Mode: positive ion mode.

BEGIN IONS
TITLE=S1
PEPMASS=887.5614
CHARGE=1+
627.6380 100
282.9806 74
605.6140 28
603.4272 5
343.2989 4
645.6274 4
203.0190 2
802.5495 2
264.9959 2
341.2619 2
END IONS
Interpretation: Best ion formula, uncertain: C47H84O13P+. This scan alone may not settle the call. RT 5104 s.

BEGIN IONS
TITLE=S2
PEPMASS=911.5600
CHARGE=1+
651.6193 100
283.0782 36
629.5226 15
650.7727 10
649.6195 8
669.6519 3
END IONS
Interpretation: Best ion formula, uncertain: C47H85NaO13P+. This scan alone may not settle the call. RT 5078 s.

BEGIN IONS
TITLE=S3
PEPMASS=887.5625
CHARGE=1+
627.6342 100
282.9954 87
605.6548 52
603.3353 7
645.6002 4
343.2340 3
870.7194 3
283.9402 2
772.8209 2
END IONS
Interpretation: Best ion formula, uncertain: C47H84O13P+. This scan alone may not settle the call. Some main peaks are unassigned, so the spectrum may be mixed. RT 5168 s.

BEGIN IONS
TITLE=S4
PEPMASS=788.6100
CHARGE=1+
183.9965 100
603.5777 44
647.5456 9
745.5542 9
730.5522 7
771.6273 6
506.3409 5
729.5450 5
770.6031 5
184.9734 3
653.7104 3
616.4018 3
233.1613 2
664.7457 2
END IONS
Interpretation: Best ion formula, uncertain: C44H87NO8P+. This scan alone may not settle the call. RT 5149 s.

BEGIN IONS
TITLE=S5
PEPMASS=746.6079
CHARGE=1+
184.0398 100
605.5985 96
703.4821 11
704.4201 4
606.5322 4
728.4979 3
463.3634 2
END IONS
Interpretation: Candidate ion formulas, none certain: C42H85NO7P+ 0.10. RT 5172 s.

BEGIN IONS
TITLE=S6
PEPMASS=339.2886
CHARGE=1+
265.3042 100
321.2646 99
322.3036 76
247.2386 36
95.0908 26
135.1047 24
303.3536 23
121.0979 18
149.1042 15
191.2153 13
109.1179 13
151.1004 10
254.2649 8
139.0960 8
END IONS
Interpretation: Best ion formula, uncertain: C21H39O3+. This scan alone may not settle the call. Some main peaks are unassigned, so the spectrum may be mixed. RT 5163 s.

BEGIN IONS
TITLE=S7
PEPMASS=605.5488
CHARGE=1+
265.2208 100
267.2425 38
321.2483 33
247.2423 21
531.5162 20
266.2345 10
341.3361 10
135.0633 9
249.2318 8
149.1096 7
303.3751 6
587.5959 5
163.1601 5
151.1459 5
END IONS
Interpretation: Best ion formula, uncertain: C39H73O4+. RT 5158 s.

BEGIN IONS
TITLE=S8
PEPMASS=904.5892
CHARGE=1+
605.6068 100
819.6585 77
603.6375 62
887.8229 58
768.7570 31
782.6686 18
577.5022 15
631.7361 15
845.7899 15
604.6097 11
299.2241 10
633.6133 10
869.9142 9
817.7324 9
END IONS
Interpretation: Best ion formula, uncertain: C47H87NO13P+. Some main peaks are unassigned, so the spectrum may be mixed. RT 5113 s.

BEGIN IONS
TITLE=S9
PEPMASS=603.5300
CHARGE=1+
265.1943 100 C20H25+
341.3409 42 C22H45O2+
263.2335 26
247.1414 25
321.2731 24
529.6371 21
585.6221 17
339.3237 12 C22H43O2+
319.2111 10
547.6117 9
586.4751 9
313.3083 7 C20H41O2+
267.3049 6 C19H39+
135.1410 6
END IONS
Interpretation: Best ion formula, uncertain: C39H71O4+. This scan alone may not settle the call. (p = 0.62). RT 5115 s.

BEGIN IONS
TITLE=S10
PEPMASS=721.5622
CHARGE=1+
595.4105 100
184.0984 98 C12H12N2+•
606.4480 67 C35H63N2O4P+•
661.5427 34 C40H74N2O3P+ (C2H4O2 lost)
704.6030 33
597.6087 24 C41H77N2+ (CHO5P lost)
721.5585 23 C42H78N2O5P+ precursor
185.0643 16
703.7360 13
579.7286 8
469.2178 7
623.5604 6
662.2347 6
702.9339 5
END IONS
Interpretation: Best ion formula, uncertain: C42H78N2O5P+. This scan alone may not settle the call. (p = 0.70). RT 5171 s.

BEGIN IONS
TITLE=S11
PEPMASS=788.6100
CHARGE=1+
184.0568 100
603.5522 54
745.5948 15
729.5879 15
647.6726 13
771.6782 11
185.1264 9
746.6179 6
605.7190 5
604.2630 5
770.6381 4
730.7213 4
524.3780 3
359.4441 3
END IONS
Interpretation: Best ion formula, uncertain: C44H87NO8P+. This scan alone may not settle the call. RT 5084 s.

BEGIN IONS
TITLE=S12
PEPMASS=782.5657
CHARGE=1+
723.5179 100 C41H74NO7P+•
599.5151 20
724.5907 11
183.9994 9 C3H7NO6P+
523.5998 6
509.4630 6
537.5072 5
641.7307 3
627.6305 2
END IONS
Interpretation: A weak lead: PC 36:4, C44H80NO8P, [M+H]+. This scan alone may not settle the call. (p = 0.50). RT 5100 s.

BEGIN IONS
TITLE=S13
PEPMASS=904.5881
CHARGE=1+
819.5847 100
605.5159 44 C38H69O5+
603.6458 27 C42H83O+
768.6853 25
782.7988 21
887.6651 19
787.6674 14
632.9775 14
607.6478 10
773.6890 9
233.1317 9 C18H17+
577.7688 8
622.6834 8
547.6534 8
END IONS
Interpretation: Best ion formula, uncertain: C47H87NO13P+. (p = 0.75). RT 5178 s.

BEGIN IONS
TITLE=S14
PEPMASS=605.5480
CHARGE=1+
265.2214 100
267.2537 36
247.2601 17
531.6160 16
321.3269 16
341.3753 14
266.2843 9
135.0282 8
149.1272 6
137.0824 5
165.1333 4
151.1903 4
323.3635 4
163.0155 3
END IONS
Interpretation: Best ion formula, uncertain: C39H73O4+. Some main peaks are unassigned, so the spectrum may be mixed. RT 5093 s.

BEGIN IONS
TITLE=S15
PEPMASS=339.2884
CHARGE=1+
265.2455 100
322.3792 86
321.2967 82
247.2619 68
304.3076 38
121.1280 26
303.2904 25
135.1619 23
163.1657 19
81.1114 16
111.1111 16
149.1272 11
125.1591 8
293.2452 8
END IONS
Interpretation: Best ion formula, uncertain: C21H39O3+. This scan alone may not settle the call. Some main peaks are unassigned, so the spectrum may be mixed. RT 5087 s.

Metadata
Organism: Homo sapiens
Mass spectrometer: LTQ Orbitrap Velos
Preparation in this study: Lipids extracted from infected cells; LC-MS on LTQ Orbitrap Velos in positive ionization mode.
Sample metadata: material: cells; method: lipidomics, positive ionization, LTQ Orbitrap Velos; strain: 2B4; dose: MOI 5; treatment: icSARS-CoV delta ORF6 mutant infection; time: 60 h post-infection
Study: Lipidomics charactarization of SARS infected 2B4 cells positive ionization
Keywords: proteomics
